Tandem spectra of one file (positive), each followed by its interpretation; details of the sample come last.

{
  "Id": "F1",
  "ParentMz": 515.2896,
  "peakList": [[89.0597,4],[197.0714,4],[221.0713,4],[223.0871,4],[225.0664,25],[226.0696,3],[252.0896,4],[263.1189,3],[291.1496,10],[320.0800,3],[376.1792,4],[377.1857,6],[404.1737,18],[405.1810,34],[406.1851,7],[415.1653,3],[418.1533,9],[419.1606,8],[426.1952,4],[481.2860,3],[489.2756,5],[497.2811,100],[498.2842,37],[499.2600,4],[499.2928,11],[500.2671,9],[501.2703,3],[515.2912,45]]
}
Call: Ion formula probably C32H39N2O4+. Elutes at 28.6 min.
Annotated peaks: m/z 515.2912 C32H39N2O4+ precursor | m/z 499.2600 C31H35N2O4+ loss of CH4 | m/z 497.2811 C32H37N2O3+ loss of H2O | m/z 489.2756 C30H37N2O4+ loss of C2H2 | m/z 405.1810 C24H25N2O4+ | m/z 404.1737 C24H24N2O4+• | m/z 377.1857 C23H25N2O3+ | m/z 291.1496 C19H19N2O+ | m/z 225.0664 C13H9N2O2+

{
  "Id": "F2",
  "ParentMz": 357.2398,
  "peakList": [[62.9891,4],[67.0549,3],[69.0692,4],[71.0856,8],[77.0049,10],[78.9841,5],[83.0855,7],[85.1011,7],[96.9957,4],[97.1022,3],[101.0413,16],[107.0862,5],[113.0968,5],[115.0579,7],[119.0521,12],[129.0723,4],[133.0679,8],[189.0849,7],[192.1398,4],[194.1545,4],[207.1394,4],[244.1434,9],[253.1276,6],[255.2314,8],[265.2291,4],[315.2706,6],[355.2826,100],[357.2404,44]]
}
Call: Low-mass fragments fit 107.0862 C8H11+, 85.1011 C6H13+, 83.0855 C6H11+, 71.0856 C5H11+. Elutes at 28.6 min.

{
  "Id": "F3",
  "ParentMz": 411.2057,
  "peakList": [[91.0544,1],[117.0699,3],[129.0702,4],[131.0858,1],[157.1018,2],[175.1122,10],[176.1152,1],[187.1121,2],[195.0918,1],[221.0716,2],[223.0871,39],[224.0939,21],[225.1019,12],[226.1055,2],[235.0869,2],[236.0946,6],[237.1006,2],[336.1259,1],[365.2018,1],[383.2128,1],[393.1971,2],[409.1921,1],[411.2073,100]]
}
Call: Ion formula probably C27H27N2O2+. Elutes at 28.6 min.
Annotated peaks: m/z 411.2073 C27H27N2O2+ precursor | m/z 393.1971 C27H25N2O+ loss of H2O | m/z 236.0946 C15H12N2O+• | m/z 235.0869 C15H11N2O+ | m/z 225.1019 C14H13N2O+ | m/z 223.0871 C14H11N2O+ | m/z 187.1121 C13H15O+ | m/z 175.1122 C12H15O+ | m/z 157.1018 C12H13+ | m/z 129.0702 C10H9+ | m/z 117.0699 C9H9+

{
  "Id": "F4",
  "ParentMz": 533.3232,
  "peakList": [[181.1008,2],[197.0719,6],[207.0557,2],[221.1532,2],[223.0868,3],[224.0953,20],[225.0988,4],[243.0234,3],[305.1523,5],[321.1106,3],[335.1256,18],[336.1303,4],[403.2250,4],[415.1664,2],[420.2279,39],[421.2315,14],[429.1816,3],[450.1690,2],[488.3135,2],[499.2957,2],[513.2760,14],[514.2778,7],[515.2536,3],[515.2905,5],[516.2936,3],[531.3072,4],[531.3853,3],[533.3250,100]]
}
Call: Unassigned. Elutes at 28.7 min.

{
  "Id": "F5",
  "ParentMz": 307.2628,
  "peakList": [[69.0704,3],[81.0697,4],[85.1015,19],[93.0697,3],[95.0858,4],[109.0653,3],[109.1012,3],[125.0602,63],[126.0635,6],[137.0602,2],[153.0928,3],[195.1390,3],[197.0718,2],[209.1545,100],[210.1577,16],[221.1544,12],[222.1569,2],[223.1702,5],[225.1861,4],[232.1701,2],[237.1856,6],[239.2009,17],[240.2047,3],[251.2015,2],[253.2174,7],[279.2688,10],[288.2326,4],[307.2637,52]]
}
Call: Ion C20H35O2+, likely [M+H]+ of C20H34O2; structure open. Elutes at 28.7 min.
Annotated peaks: m/z 307.2637 C20H35O2+ precursor | m/z 279.2688 C19H35O+ loss of CO | m/z 253.2174 C16H29O2+ loss of C4H6 | m/z 239.2009 C15H27O2+ loss of C5H8 | m/z 237.1856 C15H25O2+ loss of C5H10 | m/z 223.1702 C14H23O2+ loss of C6H12 | m/z 221.1544 C14H21O2+ loss of C6H14 | m/z 209.1545 C13H21O2+ loss of C7H14 | m/z 125.0602 C7H9O2+ | m/z 85.1015 C6H13+ | m/z 81.0697 C6H9+

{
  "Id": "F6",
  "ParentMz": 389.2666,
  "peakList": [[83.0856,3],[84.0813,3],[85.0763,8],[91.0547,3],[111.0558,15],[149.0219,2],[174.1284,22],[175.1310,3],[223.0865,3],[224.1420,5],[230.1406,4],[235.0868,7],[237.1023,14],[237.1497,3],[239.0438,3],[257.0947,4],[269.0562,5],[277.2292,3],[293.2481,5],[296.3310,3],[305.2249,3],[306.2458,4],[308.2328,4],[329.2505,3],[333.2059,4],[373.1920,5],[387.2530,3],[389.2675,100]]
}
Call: Mass differences fit C4H8 to 333.2059. Low-mass fragments fit 174.1284 C12H16N+, 111.0558 C5H7N2O+, 91.0547 C7H7+, 85.0763 C4H9N2+, 84.0813 C5H10N+, 83.0856 C6H11+. Possible markers: 91.0547 (benzyl or tropylium). Elutes at 28.7 min.

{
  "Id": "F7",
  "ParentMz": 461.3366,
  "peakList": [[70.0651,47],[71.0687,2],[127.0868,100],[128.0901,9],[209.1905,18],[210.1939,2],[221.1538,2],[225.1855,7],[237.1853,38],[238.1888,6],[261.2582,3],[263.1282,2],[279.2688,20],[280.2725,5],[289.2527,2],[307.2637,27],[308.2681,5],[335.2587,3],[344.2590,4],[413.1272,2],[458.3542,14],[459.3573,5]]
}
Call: Ion formula probably C27H45N2O4+. Elutes at 28.8 min.
Annotated peaks: m/z 307.2637 C20H35O2+ | m/z 279.2688 C19H35O+ | m/z 237.1853 C15H25O2+ | m/z 225.1855 C14H25O2+ | m/z 209.1905 C14H25O+ | m/z 127.0868 C6H11N2O+ | m/z 70.0651 C4H8N+

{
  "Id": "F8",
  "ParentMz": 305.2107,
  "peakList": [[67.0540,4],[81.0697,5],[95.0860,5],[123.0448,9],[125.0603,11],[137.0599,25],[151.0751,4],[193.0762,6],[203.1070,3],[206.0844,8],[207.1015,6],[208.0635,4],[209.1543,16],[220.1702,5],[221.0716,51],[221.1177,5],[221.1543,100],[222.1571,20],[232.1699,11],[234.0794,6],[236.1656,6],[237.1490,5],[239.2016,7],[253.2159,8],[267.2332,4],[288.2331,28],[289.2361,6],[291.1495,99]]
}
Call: Composition C19H29O3+; not identified further. Some main peaks are unassigned, so the spectrum may be mixed. Elutes at 28.9 min.

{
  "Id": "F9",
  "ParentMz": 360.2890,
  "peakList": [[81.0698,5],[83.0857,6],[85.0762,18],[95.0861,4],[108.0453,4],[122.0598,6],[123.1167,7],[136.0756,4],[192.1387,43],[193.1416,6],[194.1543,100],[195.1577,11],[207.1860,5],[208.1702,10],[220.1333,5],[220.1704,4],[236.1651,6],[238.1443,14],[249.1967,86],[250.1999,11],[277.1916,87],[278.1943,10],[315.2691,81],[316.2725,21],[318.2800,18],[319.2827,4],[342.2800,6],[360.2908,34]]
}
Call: Ion formula probably C23H38NO2+. Elutes at 29.0 min.

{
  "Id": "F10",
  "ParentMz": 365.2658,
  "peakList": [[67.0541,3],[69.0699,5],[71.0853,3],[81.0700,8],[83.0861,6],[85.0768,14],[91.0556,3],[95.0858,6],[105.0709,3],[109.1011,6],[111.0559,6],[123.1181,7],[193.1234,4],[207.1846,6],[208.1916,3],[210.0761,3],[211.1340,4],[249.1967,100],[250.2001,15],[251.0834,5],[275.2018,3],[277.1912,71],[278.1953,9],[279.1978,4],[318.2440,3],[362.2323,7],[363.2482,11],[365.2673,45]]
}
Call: Low-mass fragments fit 111.0559 C5H7N2O+, 109.1011 C8H13+, 95.0858 C7H11+, 85.0768 C4H9N2+, 83.0861 C6H11+, 81.0700 C6H9+. Elutes at 29.1 min.

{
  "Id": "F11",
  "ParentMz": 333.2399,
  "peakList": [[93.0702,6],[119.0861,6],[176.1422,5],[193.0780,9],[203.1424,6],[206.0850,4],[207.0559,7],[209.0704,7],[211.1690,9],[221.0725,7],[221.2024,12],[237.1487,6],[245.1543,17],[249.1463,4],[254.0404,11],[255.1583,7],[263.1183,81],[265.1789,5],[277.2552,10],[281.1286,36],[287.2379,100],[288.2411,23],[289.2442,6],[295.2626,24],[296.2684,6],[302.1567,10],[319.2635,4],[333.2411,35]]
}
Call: Low-mass fragments fit 119.0861 C9H11+, 93.0702 C7H9+. Elutes at 29.1 min.

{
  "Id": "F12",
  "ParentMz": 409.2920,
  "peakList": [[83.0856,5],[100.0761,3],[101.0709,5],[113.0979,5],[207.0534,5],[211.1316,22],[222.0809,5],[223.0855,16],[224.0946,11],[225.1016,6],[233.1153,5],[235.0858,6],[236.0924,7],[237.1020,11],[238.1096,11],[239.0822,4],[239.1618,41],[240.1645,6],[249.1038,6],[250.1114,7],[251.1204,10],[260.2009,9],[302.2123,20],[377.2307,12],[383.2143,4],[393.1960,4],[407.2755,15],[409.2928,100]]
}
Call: Low-mass fragments fit 101.0709 C4H9N2O+, 100.0761 C5H10NO+, 83.0856 C6H11+. Elutes at 29.2 min.

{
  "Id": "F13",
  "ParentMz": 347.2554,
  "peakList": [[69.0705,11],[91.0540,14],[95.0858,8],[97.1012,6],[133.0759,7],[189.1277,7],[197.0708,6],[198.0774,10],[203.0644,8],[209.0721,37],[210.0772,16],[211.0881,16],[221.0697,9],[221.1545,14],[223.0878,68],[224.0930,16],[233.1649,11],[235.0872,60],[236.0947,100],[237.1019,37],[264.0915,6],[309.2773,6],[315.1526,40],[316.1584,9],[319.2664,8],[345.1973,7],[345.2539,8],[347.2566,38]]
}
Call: Low-mass fragments fit 133.0759 C8H9N2+, 97.1012 C7H13+, 95.0858 C7H11+, 91.0540 C7H7+, 69.0705 C5H9+. Elutes at 29.2 min.

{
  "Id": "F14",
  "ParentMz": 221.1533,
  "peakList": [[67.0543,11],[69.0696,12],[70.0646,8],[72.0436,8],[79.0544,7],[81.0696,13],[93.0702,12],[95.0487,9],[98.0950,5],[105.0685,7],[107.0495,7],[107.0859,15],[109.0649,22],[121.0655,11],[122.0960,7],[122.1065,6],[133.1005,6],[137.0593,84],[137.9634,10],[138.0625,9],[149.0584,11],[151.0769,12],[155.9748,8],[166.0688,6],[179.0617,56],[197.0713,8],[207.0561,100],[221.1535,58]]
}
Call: Composition C14H21O2+; not identified further. Elutes at 29.2 min.

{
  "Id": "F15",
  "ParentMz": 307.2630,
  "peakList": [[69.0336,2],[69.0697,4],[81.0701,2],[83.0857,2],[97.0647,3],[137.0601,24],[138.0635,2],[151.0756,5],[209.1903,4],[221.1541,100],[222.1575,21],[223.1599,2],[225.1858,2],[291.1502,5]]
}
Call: Ion C20H35O2+, likely [M+H]+ of C20H34O2; structure open. Elutes at 29.3 min.
Annotated peaks: m/z 221.1541 C14H21O2+ loss of C6H14 | m/z 209.1903 C14H25O+ loss of C6H10O | m/z 151.0756 C9H11O2+ | m/z 137.0601 C8H9O2+

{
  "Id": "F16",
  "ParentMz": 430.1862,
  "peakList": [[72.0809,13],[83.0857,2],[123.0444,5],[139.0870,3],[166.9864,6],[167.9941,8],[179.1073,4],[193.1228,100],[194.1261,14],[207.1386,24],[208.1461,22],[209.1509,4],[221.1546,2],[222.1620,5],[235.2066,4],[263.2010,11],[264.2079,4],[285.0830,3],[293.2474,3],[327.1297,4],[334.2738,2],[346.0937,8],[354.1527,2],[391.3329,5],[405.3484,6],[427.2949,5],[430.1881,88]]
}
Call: Low-mass fragments fit 123.0444 C7H7O2+, 72.0809 C4H10N+. Elutes at 29.4 min.

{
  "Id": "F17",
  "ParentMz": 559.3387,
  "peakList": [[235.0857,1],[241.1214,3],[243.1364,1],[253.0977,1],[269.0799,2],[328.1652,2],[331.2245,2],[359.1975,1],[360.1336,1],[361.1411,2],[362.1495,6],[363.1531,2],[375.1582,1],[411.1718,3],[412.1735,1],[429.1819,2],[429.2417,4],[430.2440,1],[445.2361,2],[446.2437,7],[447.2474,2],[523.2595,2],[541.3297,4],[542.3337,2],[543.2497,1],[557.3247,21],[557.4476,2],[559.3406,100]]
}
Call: Mass differences fit H2O to 541.3297. Candidate ion formulas, none certain: C34H48NaO5+ (score 0.09, explains 68%). Elutes at 29.4 min.

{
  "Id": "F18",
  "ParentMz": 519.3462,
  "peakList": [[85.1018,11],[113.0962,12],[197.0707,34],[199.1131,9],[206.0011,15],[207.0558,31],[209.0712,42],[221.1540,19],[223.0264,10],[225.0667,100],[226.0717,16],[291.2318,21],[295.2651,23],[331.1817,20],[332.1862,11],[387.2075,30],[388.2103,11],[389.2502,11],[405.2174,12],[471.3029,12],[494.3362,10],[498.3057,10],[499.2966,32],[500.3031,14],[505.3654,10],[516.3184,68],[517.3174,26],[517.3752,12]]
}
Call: Low-mass fragments fit 113.0962 C7H13O+, 85.1018 C6H13+. Elutes at 29.4 min.

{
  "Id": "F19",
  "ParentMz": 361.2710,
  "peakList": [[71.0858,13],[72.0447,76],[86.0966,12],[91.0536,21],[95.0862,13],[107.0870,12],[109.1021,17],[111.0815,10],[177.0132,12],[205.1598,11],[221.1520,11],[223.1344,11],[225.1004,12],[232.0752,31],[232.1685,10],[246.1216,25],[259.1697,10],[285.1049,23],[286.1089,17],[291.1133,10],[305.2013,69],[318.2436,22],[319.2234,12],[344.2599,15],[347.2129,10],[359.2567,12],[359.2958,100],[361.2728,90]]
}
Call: Low-mass fragments fit 109.1021 C8H13+, 95.0862 C7H11+, 86.0966 C5H12N+, 72.0447 C3H6NO+, 71.0858 C5H11+. Elutes at 29.5 min.

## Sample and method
Source: Pseudomonas aurantiaca
Mass spectrometer: maXis
Study design: Paired omics dataset of Pseudomonas, Streptomyces and Nocardia strains grown in different media, with medium controls and blanks. Metabolites were profiled by LC-MS for molecular networking.
Preparation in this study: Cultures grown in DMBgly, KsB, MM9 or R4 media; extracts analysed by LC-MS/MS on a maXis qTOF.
Sample metadata: medium: KsB; strain: PB-St2
Data set: Dataset Creation from GNPS Molcular Networking - Pseudomonas, streptomycetes, and Nocardia spp.
Tags: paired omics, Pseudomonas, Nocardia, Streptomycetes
